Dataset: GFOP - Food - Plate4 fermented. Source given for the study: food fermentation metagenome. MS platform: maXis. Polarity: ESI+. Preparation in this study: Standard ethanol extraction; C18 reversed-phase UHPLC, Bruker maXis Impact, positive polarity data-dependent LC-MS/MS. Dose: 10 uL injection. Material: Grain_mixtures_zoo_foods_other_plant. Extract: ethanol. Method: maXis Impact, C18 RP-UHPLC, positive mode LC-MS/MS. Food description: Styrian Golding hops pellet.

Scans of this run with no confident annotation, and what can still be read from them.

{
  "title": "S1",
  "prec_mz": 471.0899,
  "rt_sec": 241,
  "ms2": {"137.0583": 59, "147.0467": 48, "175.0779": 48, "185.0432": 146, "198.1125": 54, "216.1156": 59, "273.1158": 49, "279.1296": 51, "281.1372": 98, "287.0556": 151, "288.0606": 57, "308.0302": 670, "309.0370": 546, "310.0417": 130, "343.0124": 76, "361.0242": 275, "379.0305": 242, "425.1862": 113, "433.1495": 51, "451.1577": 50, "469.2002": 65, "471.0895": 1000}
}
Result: Losses from the precursor: C6H10O5 to 309.0370. Main product ions: 309.0370 C15H10NaO6+, 287.0556 C15H11O6+, 185.0432 C6H10NaO5+, 137.0583 C6H10NaO2+. [M+Na]+ of C21H20O11; probably Kaempferol-3-O-glucoside, O=c1c(OC2OC(CO)C(O)C(O)C2O)c(-c2ccc(O)cc2)oc2cc(O)cc(O)c12 or a near isomer. Confidence 0.74.
Ranked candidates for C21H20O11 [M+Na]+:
Kaempferol-3-O-glucoside, O=c1c(OC2OC(CO)C(O)C(O)C2O)c(-c2ccc(O)cc2)oc2cc(O)cc(O)c12 (38%)
O=c1cc2oc(-c3ccc(O)c(O)c3)c(OC3OC(CO)C(O)C(O)C3O)cc-2c(O)c1 (9%)
O=c1c(OCC2OC(O)C(O)C(O)C2O)c(-c2ccc(O)cc2)oc2cc(O)cc(O)c12 (5%)
something else (48%)

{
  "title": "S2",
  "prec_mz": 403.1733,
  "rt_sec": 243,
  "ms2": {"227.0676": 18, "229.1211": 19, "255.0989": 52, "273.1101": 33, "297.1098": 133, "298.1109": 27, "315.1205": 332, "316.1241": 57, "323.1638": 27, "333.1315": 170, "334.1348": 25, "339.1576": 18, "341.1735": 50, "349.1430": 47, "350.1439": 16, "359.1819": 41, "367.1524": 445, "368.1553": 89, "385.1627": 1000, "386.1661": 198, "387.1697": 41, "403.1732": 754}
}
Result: Losses from the precursor: H2O to 385.1627, 2 H2O to 367.1524. Main product ions: 385.1627 C20H26NaO6+, 341.1735 C19H26NaO4+, 333.1315 C16H22NaO6+, 315.1205 C16H20NaO5+, 297.1098 C16H18NaO4+. Best ion formula, uncertain: C20H28NaO7+. Confidence 0.70.

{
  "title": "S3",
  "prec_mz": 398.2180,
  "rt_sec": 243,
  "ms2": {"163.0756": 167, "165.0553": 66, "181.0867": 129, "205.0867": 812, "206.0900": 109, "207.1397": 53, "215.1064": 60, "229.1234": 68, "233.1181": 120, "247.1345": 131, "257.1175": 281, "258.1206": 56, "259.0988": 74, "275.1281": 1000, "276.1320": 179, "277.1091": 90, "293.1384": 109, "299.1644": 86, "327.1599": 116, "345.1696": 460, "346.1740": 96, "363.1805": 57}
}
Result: Fragment formulas: 345.1696 C20H25O5+, 247.1345 C15H19O3+, 205.0867 C12H13O3+, 163.0756 C10H11O2+. Likely formula C20H28O7 ([M+NH4]+, ion C20H32NO7+). Confidence 0.85.

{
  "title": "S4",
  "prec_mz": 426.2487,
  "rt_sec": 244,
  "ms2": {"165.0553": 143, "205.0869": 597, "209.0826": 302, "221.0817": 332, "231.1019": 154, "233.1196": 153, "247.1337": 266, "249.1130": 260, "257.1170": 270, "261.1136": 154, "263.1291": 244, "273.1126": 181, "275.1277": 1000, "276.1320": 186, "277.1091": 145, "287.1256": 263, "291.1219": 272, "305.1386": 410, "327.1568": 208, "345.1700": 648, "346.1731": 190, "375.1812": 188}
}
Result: Fragment formulas: 345.1700 C20H25O5+, 221.0817 C12H13O4+, 205.0869 C12H13O3+. Best ion formula, uncertain: C22H36NO7+.

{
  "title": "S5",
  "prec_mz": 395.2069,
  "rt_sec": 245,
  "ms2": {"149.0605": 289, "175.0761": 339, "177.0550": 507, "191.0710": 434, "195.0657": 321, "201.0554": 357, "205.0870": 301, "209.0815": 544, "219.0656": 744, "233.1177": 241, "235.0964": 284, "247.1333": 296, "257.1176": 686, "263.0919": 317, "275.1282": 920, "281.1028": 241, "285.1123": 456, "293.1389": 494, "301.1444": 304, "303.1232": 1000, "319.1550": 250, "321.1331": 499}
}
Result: Likely formula C21H30O7 ([M+H]+, ion C21H31O7+). Confidence 0.96.

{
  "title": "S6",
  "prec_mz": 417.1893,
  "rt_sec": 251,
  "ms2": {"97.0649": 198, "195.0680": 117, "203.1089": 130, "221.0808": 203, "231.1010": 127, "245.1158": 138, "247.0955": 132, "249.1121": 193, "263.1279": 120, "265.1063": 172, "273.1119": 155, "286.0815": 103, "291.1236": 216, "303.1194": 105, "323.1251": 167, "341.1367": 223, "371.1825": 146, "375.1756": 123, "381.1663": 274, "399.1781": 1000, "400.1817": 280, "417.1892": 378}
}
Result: Losses from the precursor: H2O to 399.1781. Main product ions: 399.1781 C21H28NaO6+, 341.1367 C18H22NaO5+. Best ion formula, uncertain: C21H30NaO7+. Confidence 0.82.

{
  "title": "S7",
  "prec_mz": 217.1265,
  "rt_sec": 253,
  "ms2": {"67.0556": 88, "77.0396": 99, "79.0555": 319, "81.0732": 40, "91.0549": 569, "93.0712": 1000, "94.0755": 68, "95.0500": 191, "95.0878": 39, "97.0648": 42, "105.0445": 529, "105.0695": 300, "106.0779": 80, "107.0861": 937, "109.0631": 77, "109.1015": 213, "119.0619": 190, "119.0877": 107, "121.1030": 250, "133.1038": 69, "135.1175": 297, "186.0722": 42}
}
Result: By mass alone: 109.1015 C8H13+. Ranked ion formulas (unconfirmed): C11H21O2S+, score 0.21. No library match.

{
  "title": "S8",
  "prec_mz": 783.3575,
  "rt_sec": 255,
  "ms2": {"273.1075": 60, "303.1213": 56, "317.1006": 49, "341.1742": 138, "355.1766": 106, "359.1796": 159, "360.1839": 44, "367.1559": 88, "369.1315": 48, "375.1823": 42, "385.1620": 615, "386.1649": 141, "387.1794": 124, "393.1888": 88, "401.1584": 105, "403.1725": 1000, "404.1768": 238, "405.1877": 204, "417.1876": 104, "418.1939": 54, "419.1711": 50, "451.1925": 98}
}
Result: Assigned ions: 405.1877 C29H25O2+, 403.1725 C29H23O2+, 387.1794 C20H28NaO6+, 385.1620 C29H21O+, 355.1766 C18H27O7+, 341.1742 C19H26NaO4+. Best ion formula, uncertain: C40H56NaO14+. Confidence 0.83.

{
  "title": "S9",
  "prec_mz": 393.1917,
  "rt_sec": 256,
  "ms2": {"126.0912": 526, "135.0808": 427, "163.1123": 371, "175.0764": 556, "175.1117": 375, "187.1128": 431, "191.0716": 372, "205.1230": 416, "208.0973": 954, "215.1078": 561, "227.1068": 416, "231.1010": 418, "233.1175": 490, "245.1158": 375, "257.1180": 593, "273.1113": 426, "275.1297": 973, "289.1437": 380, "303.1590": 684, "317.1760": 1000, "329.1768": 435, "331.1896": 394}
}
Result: Losses from the precursor: CH2O2 + H2O to 329.1768. Main product ions: 317.1760 C19H25O4+, 275.1297 C16H19O4+. Likely formula C21H28O7 ([M+H]+, ion C21H29O7+). Confidence 0.77.
Ranked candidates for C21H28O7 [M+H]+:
Vernolide-A, CC=C(C)C(=O)OC1CC(C)C2(OC)CCC(C)(C=C3OC(=O)C(CO)=C31)O2 (7%)
C=C1CC(OC(=O)C(C)=CC)C2C(=C)C(=O)OC2C2OC(O)(C1)CC2(C)OC (4%)
C=C1CC(OC(=O)C(C)=CC)C2C(=C)C(=O)OC2C2OC(OC)(C1)CC2(C)O (3%)
something else (86%)

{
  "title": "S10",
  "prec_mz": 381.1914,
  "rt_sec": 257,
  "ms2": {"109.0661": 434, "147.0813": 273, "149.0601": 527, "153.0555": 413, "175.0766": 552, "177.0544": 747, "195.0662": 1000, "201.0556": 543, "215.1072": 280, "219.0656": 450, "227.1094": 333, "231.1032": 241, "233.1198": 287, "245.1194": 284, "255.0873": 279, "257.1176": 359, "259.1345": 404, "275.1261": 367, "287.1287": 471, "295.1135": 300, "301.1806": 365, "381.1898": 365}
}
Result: Fragment formulas: 287.1287 C17H19O4+, 219.0656 C12H11O4+, 201.0556 C12H9O3+, 195.0662 C10H11O4+, 175.0766 C11H11O2+, 149.0601 C9H9O2+. Best ion formula, uncertain: C20H29O7+. Confidence 0.83.

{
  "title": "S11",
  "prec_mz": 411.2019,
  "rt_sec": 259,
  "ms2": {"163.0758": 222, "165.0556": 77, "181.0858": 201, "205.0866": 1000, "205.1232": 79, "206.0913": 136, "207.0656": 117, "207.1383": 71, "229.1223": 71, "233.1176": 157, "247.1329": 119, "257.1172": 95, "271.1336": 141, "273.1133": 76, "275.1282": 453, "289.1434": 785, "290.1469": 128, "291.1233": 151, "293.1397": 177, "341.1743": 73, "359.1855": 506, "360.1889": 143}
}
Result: Main product ions: 289.1434 C17H21O4+, 275.1282 C16H19O4+, 205.0866 C12H13O3+. Best ion formula, uncertain: C21H31O8+. Confidence 0.66.

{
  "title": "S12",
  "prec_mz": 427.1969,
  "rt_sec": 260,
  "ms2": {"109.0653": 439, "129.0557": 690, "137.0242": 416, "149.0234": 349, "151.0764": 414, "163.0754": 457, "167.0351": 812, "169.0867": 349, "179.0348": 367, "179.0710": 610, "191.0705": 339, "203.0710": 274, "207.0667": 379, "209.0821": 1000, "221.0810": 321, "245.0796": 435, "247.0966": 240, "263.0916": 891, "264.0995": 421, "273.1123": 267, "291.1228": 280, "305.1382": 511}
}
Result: Peaks explained: 263.0916 C14H15O5+, 209.0821 C11H13O4+, 179.0710 C10H11O3+, 167.0351 C8H7O4+, 163.0754 C10H11O2+, 129.0557 C6H9O3+. Best ion formula, uncertain: C21H31O9+. Confidence 0.64.

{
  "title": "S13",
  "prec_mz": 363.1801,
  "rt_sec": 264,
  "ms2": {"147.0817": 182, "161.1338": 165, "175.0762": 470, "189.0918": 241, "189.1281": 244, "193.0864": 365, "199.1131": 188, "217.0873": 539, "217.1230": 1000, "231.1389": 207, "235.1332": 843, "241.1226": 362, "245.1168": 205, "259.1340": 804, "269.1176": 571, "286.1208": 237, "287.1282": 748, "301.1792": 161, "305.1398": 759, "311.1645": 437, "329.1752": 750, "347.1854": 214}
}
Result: Losses from the precursor: C5H8O4 to 231.1389, C6H10O4 to 217.1230. Fragments: 235.1332 C14H19O3+, 217.1230 C14H17O2+. Likely formula C20H26O6 ([M+H]+, ion C20H27O6+). Confidence 0.73.

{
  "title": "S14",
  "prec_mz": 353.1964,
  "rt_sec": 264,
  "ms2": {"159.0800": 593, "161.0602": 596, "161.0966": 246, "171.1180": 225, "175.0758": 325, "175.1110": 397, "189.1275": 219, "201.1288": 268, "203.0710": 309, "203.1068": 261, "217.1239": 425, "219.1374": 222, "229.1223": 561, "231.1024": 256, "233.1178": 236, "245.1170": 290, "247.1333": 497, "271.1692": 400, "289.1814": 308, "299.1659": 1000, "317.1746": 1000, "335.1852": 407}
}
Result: Losses from the precursor: 3 H2O to 299.1659, CH2O2 + H2O to 289.1814. Peaks explained: 299.1659 C19H23O3+, 161.0602 C10H9O2+. Likely formula C19H28O6 ([M+H]+, ion C19H29O6+). Confidence 0.92.
Ranked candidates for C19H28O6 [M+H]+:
CC(O)CC=CC=CC1=C(CO)C2OC(C(C)(C)O)CC2(O)CC1=O (17%)
CCCC(O)CC=CC1=C(CO)C2OC(C)(C)C(O)CC23OC3C1=O (in silico) (11%)
CCCC1OC1C=CC1=C(CO)C2OC(C(C)(C)O)CC2(O)CC1=O (in silico) (3%)
something else (69%)

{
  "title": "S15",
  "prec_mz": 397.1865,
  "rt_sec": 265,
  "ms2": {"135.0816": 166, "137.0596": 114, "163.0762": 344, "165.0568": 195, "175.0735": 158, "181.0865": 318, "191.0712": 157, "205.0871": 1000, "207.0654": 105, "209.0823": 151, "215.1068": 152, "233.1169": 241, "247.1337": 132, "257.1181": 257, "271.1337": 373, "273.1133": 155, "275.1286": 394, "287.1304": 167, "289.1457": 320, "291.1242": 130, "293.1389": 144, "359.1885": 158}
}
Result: Peaks explained: 275.1286 C16H19O4+, 271.1337 C17H19O3+, 205.0871 C12H13O3+. Best ion formula, uncertain: C20H29O8+. Confidence 0.61.

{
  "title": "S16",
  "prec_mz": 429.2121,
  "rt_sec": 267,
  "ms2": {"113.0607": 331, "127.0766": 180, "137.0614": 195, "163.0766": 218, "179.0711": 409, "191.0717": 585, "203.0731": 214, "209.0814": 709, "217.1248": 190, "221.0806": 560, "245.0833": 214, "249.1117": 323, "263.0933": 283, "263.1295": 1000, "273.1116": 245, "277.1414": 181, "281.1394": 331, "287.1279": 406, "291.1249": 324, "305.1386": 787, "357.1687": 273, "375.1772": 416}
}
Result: Best ion formula, uncertain: C21H33O9+. This scan alone may not settle the call.

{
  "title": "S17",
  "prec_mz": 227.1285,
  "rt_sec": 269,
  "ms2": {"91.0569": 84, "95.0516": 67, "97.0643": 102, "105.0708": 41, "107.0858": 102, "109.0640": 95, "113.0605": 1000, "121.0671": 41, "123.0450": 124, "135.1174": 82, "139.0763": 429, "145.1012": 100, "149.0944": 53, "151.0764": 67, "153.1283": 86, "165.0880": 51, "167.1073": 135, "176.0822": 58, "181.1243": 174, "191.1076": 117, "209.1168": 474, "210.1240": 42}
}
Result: Losses from the precursor: 2 H2O to 191.1076, CH2O2 to 181.1243, C2H4O2 to 167.1073. Fragments: 167.1073 C10H15O2+, 139.0763 C8H11O2+, 123.0450 C7H7O2+, 113.0605 C6H9O2+. Likely formula C12H18O4 ([M+H]+, ion C12H19O4+). Confidence 0.74.

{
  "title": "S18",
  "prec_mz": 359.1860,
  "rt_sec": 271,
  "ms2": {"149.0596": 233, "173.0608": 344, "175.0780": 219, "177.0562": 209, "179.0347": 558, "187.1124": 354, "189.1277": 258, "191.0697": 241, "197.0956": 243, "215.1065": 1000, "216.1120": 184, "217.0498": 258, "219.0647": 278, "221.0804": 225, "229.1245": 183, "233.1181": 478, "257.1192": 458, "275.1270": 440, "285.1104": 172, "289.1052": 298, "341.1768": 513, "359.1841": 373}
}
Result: Losses from the precursor: H2O to 341.1768. Fragment formulas: 341.1768 C21H25O4+, 257.1192 C16H17O3+, 233.1181 C14H17O3+, 187.1124 C13H15O+, 179.0347 C9H7O4+, 173.0608 C11H9O2+. Ion formula C21H27O5+; adduct and structure open.

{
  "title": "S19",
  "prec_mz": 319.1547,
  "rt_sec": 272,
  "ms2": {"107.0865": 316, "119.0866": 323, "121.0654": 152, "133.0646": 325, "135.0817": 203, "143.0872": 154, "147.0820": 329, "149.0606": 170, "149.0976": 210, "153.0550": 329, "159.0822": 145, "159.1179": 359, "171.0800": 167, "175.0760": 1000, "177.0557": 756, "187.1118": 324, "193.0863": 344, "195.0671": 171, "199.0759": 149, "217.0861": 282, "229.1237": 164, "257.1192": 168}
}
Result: Losses from the precursor: C5H8O4 to 187.1118. Fragments: 177.0557 C10H9O3+, 175.0760 C11H11O2+, 159.1179 C12H15+. Likely formula C18H22O5 ([M+H]+, ion C18H23O5+). Confidence 0.71.

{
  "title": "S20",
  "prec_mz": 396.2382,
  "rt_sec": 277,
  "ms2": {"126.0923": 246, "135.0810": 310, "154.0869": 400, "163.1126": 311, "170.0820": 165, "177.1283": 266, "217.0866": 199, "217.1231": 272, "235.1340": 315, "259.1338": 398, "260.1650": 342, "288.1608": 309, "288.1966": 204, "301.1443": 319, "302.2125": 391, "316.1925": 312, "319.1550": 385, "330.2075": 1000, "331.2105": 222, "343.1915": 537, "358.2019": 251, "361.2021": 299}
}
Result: Losses from the precursor: H2O + NH3 to 361.2021. Assigned ions: 343.1915 C21H27O4+, 330.2075 C20H28NO3+, 154.0869 C8H12NO2+. Best ion formula, uncertain: C21H34NO6+. Confidence 0.87.

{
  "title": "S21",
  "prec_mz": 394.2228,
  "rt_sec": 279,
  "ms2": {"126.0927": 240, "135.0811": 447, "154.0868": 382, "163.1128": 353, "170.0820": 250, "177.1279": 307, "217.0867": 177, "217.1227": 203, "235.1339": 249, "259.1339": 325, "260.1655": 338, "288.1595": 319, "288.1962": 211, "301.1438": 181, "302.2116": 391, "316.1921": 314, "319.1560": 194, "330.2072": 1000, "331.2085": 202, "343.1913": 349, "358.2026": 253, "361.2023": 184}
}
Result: Losses from the precursor: 2 H2O to 358.2026, CH2O2 + H2O to 330.2072. Fragments: 330.2072 C20H28NO3+, 135.0811 C9H11O+. Best ion formula, uncertain: C21H32NO6+. Confidence 0.83.

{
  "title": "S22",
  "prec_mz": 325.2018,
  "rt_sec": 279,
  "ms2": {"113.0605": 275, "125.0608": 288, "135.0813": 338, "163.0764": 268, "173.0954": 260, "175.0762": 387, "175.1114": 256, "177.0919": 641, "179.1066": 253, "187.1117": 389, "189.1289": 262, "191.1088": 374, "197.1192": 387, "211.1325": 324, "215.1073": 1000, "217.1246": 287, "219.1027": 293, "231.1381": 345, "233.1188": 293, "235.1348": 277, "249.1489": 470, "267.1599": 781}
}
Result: Peaks explained: 267.1599 C15H23O4+, 249.1489 C15H21O3+, 231.1381 C15H19O2+, 197.1192 C11H17O3+, 177.0919 C11H13O2+, 175.0762 C11H11O2+. Best ion formula, uncertain: C18H29O5+. Confidence 0.83.
